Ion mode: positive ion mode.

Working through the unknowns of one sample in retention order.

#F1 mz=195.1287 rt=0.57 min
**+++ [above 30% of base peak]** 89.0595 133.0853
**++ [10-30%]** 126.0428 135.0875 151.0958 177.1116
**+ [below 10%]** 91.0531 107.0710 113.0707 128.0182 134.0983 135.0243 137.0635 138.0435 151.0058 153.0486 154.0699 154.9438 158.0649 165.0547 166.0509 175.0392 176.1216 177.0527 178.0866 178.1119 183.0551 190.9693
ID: Unknown.

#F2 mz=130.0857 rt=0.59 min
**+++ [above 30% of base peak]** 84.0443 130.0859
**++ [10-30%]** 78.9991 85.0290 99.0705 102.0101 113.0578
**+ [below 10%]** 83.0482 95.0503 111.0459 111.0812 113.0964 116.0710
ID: Ion formula C6H12NO2+; adduct and structure open. A better scan would help confirm this.
Assigned peaks: 83.0482 C5H7O+ loss of CH5NO; 84.0443 C4H6NO+ loss of C2H6O; 85.0290 C4H5O2+ loss of C2H7N; 116.0710 C5H10NO2+ loss of CH2; 130.0859 precursor

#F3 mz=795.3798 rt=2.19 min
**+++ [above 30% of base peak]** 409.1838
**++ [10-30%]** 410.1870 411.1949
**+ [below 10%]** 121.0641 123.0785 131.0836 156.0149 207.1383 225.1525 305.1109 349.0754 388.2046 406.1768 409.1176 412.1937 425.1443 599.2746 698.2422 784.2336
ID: Tentative composition C38H60NaO16+. A better scan would help confirm this.
Assigned peaks: 207.1383 C13H19O2+; 411.1949 C28H27O3+

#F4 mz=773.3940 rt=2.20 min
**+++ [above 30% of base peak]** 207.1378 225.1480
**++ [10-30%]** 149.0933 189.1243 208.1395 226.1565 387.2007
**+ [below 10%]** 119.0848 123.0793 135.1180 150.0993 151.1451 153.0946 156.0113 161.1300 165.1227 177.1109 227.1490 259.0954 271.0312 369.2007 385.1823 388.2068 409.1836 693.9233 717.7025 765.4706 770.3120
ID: Ion formula C38H61O16+; adduct and structure open. A better scan would help confirm this.
Assigned peaks: 119.0848 C9H11+; 207.1378 C13H19O2+; 225.1480 C13H21O3+; 259.0954 C15H15O4+; 387.2007 C19H31O8+; 409.1836 C21H29O8+
Possible structures for C19H30O8 [2M+H]+ (probability): CC1=C(C=CC(C)O)C(C)(C)CC(OC2OC(CO)C(O)C(O)C2O)C1=O (in silico) (0.12); Apocynoside I, CC(O)C=CC1C(COC2OC(CO)C(O)C(O)C2O)=CC(=O)CC1(C)C (0.04); CC1=CC(=O)CC(C)(C)C1=CC(O)C(C)OC1OC(CO)C(O)C(O)C1O (0.04); CC1=C(C=CC(C)OC2OC(CO)C(O)C(O)C2O)C(C)(C)CC(O)C1=O (0.04); other (0.76)

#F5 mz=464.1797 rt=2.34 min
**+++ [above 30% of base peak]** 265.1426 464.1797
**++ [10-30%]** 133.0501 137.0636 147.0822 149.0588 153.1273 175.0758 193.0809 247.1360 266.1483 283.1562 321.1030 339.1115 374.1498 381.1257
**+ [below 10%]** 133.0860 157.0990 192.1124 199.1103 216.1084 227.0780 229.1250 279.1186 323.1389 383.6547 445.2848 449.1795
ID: By mass alone: 153.1273 C10H17O+, 133.0860 C6H13O3+.

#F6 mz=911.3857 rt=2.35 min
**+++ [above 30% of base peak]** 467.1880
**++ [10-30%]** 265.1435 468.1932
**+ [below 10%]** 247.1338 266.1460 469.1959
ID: Tentative composition C42H64NaO20+.
Assigned peaks: 265.1435 C15H21O4+; 467.1880 C21H32NaO10+

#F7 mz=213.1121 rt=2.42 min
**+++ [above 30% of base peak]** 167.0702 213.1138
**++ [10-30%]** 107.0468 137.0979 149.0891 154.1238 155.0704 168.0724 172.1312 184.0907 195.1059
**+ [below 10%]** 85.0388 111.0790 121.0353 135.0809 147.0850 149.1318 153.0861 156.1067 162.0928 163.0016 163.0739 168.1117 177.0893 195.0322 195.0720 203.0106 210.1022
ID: Neutral losses: C2H6O to 167.0702. By mass alone: 155.0704 C8H11O3+, 135.0809 C9H11O+.

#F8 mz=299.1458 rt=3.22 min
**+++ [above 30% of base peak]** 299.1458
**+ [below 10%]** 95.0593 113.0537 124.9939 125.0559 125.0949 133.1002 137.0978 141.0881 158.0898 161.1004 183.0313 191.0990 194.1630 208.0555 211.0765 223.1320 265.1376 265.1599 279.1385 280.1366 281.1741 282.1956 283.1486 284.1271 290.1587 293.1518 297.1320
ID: Tentative composition C19H21O3+. What was isolated is the M+2 isotope of that ion.
